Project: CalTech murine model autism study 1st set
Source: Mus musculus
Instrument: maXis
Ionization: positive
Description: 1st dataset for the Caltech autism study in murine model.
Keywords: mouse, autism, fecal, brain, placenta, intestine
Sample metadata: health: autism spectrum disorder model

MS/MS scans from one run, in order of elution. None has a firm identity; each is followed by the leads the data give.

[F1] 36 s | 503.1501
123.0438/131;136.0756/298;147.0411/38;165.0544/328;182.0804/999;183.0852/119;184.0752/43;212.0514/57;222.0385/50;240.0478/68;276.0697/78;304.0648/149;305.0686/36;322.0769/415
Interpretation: Small ions: 136.0756 C8H10NO+, 123.0438 C7H7O2+.

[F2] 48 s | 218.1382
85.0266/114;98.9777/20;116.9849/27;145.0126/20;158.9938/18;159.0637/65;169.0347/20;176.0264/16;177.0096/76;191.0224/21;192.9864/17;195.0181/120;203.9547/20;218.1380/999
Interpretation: Best ion formula, uncertain: C10H20NO4+.

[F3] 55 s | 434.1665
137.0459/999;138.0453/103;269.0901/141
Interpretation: No annotation.

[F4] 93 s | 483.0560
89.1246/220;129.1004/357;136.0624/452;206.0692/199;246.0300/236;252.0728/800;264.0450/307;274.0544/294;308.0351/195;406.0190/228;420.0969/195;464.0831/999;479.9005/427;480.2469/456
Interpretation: Unassigned.

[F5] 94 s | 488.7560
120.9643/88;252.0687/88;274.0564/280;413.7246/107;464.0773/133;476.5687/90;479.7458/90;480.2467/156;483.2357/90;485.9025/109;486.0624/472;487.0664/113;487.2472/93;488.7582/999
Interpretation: Neutral losses: C2H5NO2 to 413.7246.

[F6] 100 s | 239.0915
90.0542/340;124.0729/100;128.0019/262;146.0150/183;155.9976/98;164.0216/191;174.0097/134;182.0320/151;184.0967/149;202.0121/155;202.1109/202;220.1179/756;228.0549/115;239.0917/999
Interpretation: Small ions: 90.0542 C3H8NO2+.

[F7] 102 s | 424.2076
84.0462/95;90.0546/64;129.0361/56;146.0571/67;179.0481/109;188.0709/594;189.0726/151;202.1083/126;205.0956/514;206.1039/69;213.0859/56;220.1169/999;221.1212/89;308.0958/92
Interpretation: Small ions: 90.0546 C3H8NO2+.

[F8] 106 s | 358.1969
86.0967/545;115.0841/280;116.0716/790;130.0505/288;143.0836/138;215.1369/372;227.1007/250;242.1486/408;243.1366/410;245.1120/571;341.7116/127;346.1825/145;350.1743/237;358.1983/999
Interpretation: Best ion formula, uncertain: C16H28N3O6+.

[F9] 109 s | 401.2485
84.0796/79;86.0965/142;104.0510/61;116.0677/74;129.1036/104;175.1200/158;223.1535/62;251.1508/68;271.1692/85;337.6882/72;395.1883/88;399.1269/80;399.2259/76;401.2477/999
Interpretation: Best ion formula, uncertain: C17H33N6O5+. A better scan would help confirm this.

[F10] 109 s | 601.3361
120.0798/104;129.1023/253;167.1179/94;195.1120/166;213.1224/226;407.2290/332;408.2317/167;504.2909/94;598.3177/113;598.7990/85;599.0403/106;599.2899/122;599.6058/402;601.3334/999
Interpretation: Small ions: 167.1179 C9H15N2O+, 129.1023 C6H13N2O+, 120.0798 C8H10N+.

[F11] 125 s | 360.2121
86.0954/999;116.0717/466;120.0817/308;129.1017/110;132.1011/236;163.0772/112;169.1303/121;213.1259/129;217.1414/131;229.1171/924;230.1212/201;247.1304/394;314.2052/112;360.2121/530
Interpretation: Likely formula C16H29N3O6 ([M+H]+, ion C16H30N3O6+). Confidence 0.73.
Assigned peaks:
  86.0954 C5H12N+
  129.1017 C6H13N2O+
  132.1011 C6H14NO2+
  229.1171 C10H17N2O4+
  247.1304 C13H17N3O2+•
  314.2052 C15H28N3O4+ (CH2O2 lost)
  360.2121 precursor
Possible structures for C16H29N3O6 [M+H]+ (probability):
  Leu-Asp-Leu, CC(C)CC(N)C(=O)NC(CC(=O)O)C(=O)NC(CC(C)C)C(=O)O (0.15)
  Leu-Asp-Ile, CCC(C)C(NC(=O)C(CC(=O)O)NC(=O)C(N)CC(C)C)C(=O)O (0.12)
  Ile-Asp-Ile, CCC(C)C(N)C(=O)NC(CC(=O)O)C(=O)NC(C(=O)O)C(C)CC (0.08)
  Asp-Ile-Leu, CCC(C)C(NC(=O)C(N)CC(=O)O)C(=O)NC(CC(C)C)C(=O)O (0.08)
  Ile-Asp-Leu, CCC(C)C(N)C(=O)NC(CC(=O)O)C(=O)NC(CC(C)C)C(=O)O (0.07)
  none of these (0.50)

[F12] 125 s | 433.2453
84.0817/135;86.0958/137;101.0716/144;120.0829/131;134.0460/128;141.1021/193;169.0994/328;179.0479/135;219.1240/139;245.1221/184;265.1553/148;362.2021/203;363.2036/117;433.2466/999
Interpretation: Small ions: 141.1021 C7H13N2O+, 86.0958 C5H12N+.

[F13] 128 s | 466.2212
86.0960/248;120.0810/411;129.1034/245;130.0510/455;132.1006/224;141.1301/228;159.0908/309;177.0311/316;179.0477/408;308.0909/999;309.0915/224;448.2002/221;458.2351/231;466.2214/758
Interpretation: Small ions: 159.0908 C10H11N2+, 120.0810 C8H10N+, 86.0960 C5H12N+.

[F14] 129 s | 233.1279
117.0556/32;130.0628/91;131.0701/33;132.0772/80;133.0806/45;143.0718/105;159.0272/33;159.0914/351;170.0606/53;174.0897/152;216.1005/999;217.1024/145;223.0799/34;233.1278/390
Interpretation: Likely formula C13H16N2O2 ([M+H]+, ion C13H17N2O2+). A better scan would help confirm this. Confidence 0.83.
Assigned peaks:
  143.0718 C10H9N+•
  159.0914 C10H11N2+ (C3H6O2 lost)
  170.0606 C11H8NO+ (C2H9NO lost)
  216.1005 C13H14NO2+ (NH3 lost)
  233.1278 precursor
Possible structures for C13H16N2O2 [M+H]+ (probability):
  Tryptophan ethyl ester, CCOC(=O)C(N)Cc1c[nH]c2ccccc12 (0.22)
  none of these (0.78)

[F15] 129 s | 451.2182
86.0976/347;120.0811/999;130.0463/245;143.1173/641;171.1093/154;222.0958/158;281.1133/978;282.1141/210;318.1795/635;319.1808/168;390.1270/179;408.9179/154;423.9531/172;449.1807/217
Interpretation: Best ion formula, uncertain: C21H31N4O7+. Confidence 0.80.
Assigned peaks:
  120.0811 C8H10N+
  143.1173 C7H15N2O+
  222.0958 C8H16NO6+
  281.1133 C13H17N2O5+
  318.1795 C17H24N3O3+

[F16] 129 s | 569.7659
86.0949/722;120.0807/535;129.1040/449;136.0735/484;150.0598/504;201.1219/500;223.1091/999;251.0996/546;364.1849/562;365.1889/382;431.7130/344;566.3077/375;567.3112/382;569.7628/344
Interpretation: Small ions: 120.0807 C8H10N+.

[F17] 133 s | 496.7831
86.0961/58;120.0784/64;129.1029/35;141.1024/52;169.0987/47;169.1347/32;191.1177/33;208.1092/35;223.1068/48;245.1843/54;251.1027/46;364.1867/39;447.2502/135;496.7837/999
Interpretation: Small ions: 141.1024 C7H13N2O+, 86.0961 C5H12N+.

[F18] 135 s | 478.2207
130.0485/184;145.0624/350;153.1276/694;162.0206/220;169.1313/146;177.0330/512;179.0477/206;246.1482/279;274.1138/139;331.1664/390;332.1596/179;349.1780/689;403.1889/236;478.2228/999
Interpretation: Neutral losses: C2H5NO2 to 403.1889, C5H7NO3 to 349.1780. Small ions: 153.1276 C10H17O+.

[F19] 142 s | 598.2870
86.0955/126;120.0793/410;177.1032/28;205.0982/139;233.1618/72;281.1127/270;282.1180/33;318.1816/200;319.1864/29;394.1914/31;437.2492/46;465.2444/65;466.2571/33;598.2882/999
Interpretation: Likely formula C30H39N5O8 ([M+H]+, ion C30H40N5O8+). Class: Polypeptides. Confidence 0.93.
Assigned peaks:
  86.0955 C5H12N+
  281.1127 C13H17N2O5+
  394.1914 C14H28N5O8+
  437.2492 C22H35N3O6+•
  465.2444 C23H35N3O7+•
  598.2882 precursor
Possible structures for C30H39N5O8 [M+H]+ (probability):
  CC(C)CC(NC(=O)CNC(=O)C(N)Cc1ccccc1)C(=O)NC(Cc1ccccc1)C(=O)NC(CC(=O)O)C(=O)O (in silico) (0.17)
  none of these (0.83)

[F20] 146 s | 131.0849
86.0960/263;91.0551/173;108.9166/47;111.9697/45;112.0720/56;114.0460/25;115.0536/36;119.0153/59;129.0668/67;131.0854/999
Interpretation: Small ions: 115.0536 C9H7+.

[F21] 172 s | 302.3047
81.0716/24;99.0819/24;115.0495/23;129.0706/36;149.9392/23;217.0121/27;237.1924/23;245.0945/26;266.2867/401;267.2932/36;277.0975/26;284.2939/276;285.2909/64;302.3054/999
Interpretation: Best ion formula, uncertain: C18H40NO2+.

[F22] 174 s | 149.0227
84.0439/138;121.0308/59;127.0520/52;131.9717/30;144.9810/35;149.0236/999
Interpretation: Best ion formula, uncertain: C8H5O3+. May be an in-source fragment.

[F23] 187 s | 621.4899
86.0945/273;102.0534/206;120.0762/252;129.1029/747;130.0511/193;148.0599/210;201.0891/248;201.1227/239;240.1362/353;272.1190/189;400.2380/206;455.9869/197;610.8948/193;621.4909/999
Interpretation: Unassigned.

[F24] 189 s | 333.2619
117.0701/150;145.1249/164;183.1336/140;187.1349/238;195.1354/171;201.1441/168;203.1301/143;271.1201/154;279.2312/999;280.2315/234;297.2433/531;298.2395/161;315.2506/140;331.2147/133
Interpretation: Best ion formula, uncertain: C18H37O5+. A better scan would help confirm this. Some main peaks are unassigned, so the spectrum may be mixed.

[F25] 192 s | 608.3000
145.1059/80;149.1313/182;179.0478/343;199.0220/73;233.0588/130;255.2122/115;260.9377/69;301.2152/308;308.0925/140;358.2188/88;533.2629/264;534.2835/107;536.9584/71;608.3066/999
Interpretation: Small ions: 149.1313 C11H17+.

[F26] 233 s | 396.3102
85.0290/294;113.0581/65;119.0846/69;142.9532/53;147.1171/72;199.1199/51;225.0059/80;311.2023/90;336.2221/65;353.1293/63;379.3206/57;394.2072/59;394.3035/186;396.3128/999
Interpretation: Small ions: 147.1171 C11H15+, 119.0846 C9H11+.

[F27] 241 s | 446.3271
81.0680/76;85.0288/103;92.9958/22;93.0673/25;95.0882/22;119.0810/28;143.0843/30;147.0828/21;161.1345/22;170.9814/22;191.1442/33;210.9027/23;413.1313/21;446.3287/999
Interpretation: Small ions: 119.0810 C4H11N2O2+, 85.0288 C4H5O2+.

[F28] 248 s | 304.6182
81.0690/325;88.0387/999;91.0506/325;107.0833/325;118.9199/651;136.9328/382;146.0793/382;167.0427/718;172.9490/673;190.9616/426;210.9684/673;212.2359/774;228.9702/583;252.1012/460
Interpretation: Small ions: 88.0387 C3H6NO2+, 81.0690 C6H9+.

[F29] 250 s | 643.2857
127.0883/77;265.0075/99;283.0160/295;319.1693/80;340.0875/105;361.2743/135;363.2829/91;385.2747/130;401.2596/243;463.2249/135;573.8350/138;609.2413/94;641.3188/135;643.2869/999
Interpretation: Composition C29H49NaO12P+; not identified further. This ion alone may not settle the call.
